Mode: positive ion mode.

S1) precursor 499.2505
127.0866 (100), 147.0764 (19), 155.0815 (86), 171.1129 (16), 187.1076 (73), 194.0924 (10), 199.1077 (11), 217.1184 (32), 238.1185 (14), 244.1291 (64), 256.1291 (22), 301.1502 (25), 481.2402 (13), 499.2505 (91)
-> Likely formula C21H34N6O8 ([M+H]+, ion C21H35N6O8+). Likely class: Polypeptides. A better scan would help confirm this. Retention 0.5 min.
Assigned peaks: 499.2505 C21H35N6O8+ (precursor); 481.2402 C21H33N6O7+ (loss of H2O); 301.1502 C12H21N4O5+; 256.1291 C11H18N3O4+; 244.1291 C10H18N3O4+; 238.1185 C11H16N3O3+; 217.1184 C9H17N2O4+; 199.1077 C9H15N2O3+; 194.0924 C9H12N3O2+; 187.1076 C8H15N2O3+; 171.1129 C8H15N2O2+; 155.0815 C7H11N2O2+; 147.0764 C5H11N2O3+; 127.0866 C6H11N2O+

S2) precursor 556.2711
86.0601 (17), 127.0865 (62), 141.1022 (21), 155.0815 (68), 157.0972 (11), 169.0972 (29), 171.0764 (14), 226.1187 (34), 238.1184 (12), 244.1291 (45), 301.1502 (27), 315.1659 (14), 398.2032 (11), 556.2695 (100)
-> Formula candidates: C22H42N3O13+ 0.77. The first would be C22H41N3O13 as [M+H]+. If C22H42N3O13+: assigned ions: 398.2032 C16H32NO10+, 315.1659 C12H27O9+, 301.1502 C11H25O9+, 244.1291 C10H18N3O4+, 238.1184 C11H16N3O3+, 226.1187 C10H16N3O3+, 171.0764 C7H11N2O3+, 169.0972 C8H13N2O2+, 157.0972 C7H13N2O2+, 155.0815 C7H11N2O2+, 141.1022 C7H13N2O+, 127.0865 C6H11N2O+, 86.0601 C4H8NO+. Retention 0.5 min.

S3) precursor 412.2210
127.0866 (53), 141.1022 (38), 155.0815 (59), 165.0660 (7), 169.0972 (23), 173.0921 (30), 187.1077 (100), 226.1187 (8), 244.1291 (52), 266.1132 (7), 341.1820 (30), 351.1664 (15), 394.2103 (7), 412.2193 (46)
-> Tentative composition C18H30N5O6+. This ion alone may not settle the call. Retention 0.5 min.
Assigned peaks: 412.2193 C18H30N5O6+ (precursor); 394.2103 C18H28N5O5+ (loss of H2O); 351.1664 C16H23N4O5+ (loss of C2H7NO); 341.1820 C15H25N4O5+ (loss of C3H5NO); 266.1132 C12H16N3O4+; 244.1291 C10H18N3O4+; 226.1187 C10H16N3O3+; 187.1077 C8H15N2O3+; 173.0921 C7H13N2O3+; 169.0972 C8H13N2O2+; 165.0660 C8H9N2O2+; 155.0815 C7H11N2O2+; 141.1022 C7H13N2O+; 127.0866 C6H11N2O+

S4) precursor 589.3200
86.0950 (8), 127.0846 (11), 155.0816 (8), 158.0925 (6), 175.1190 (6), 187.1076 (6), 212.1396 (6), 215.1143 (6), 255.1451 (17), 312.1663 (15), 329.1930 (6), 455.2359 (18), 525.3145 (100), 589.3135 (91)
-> Small ions: 158.0925 C6H12N3O2+, 155.0816 C7H11N2O2+. Retention 0.5 min.

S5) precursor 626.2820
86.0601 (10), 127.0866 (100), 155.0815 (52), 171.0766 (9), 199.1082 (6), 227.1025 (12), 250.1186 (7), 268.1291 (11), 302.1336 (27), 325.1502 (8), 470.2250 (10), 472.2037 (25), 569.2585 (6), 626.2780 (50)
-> Likely formula C26H39N7O11 ([M+H]+, ion C26H40N7O11+). Likely class: Polypeptides. Retention 0.5 min.
Assigned peaks: 626.2780 C26H40N7O11+ (precursor); 472.2037 C19H30N5O9+; 470.2250 C20H32N5O8+; 302.1336 C10H18N6O5+•; 268.1291 C12H18N3O4+; 250.1186 C12H16N3O3+; 227.1025 C10H15N2O4+; 199.1082 C9H15N2O3+; 171.0766 C7H11N2O3+; 155.0815 C7H11N2O2+; 127.0866 C6H11N2O+; 86.0601 C4H8NO+

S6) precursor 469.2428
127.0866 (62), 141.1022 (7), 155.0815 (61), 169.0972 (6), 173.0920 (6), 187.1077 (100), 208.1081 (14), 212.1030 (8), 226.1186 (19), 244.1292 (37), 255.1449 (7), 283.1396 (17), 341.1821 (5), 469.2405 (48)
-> Tentatively CC(NC(=O)C1CCCN1C(=O)CNC(=O)C(C)NC(=O)C1CCCN1C(=O)CN)C(=O)O or a related isomer (C20H32N6O7, [M+H]+). Likely class: Polypeptides. Retention 0.5 min.
Assigned peaks: 469.2405 C20H33N6O7+ (precursor); 341.1821 C15H25N4O5+; 283.1396 C12H19N4O4+; 244.1292 C10H18N3O4+; 226.1186 C10H16N3O3+; 212.1030 C9H14N3O3+; 208.1081 C10H14N3O2+; 187.1077 C8H15N2O3+; 173.0920 C7H13N2O3+; 169.0972 C8H13N2O2+; 155.0815 C7H11N2O2+; 141.1022 C7H13N2O+; 127.0866 C6H11N2O+
Structure candidates for C20H32N6O7 [M+H]+, most likely first: CC(NC(=O)C1CCCN1C(=O)CNC(=O)C(C)NC(=O)C1CCCN1C(=O)CN)C(=O)O 66%; none of these 34%

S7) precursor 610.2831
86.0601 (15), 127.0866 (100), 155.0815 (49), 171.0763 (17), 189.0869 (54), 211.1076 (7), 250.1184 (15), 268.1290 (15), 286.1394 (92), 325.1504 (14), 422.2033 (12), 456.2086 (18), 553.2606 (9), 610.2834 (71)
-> Tentatively NCC(=O)N1CCCC1C(=O)N1CC(O)CC1C(=O)NCC(=O)N1CCCC1C(=O)N1CC(O)CC1C(=O)NCC(=O)O or a related isomer (C26H39N7O10, [M+H]+). Retention 0.5 min.
Assigned peaks: 610.2834 C26H40N7O10+ (precursor); 553.2606 C24H37N6O9+ (loss of C2H3NO); 456.2086 C19H30N5O8+; 286.1394 C12H20N3O5+; 268.1290 C12H18N3O4+; 250.1184 C12H16N3O3+; 211.1076 C10H15N2O3+; 189.0869 C7H13N2O4+; 171.0763 C7H11N2O3+; 155.0815 C7H11N2O2+; 127.0866 C6H11N2O+; 86.0601 C4H8NO+
Structure candidates for C26H39N7O10 [M+H]+, most likely first: NCC(=O)N1CCCC1C(=O)N1CC(O)CC1C(=O)NCC(=O)N1CCCC1C(=O)N1CC(O)CC1C(=O)NCC(=O)O 62%; none of these 38%

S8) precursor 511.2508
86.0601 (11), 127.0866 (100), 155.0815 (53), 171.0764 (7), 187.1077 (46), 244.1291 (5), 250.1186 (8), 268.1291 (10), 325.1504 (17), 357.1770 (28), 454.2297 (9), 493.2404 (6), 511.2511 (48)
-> Tentatively CC(NC(=O)C1CCCN1C(=O)CNC(=O)C1CC(O)CN1C(=O)C1CCCN1C(=O)CN)C(=O)O or a related isomer (C22H34N6O8, [M+H]+). Likely class: Polypeptides. Retention 0.5 min.
Assigned peaks: 511.2511 C22H35N6O8+ (precursor); 493.2404 C22H33N6O7+ (loss of H2O); 454.2297 C20H32N5O7+ (loss of C2H3NO); 357.1770 C15H25N4O6+; 325.1504 C14H21N4O5+; 268.1291 C12H18N3O4+; 250.1186 C12H16N3O3+; 244.1291 C10H18N3O4+; 187.1077 C8H15N2O3+; 171.0764 C7H11N2O3+; 155.0815 C7H11N2O2+; 127.0866 C6H11N2O+; 86.0601 C4H8NO+
Structure candidates for C22H34N6O8 [M+H]+, most likely first: CC(NC(=O)C1CCCN1C(=O)CNC(=O)C1CC(O)CN1C(=O)C1CCCN1C(=O)CN)C(=O)O 62%; none of these 38%

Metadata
Source: Pseudomonas sp. 1606 and Bacillus
Mass spectrometer: Q Exactive
Preparation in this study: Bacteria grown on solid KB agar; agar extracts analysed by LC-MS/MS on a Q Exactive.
Time: 48 h
Strain: FZB42
Study: Pseud Bac interaction
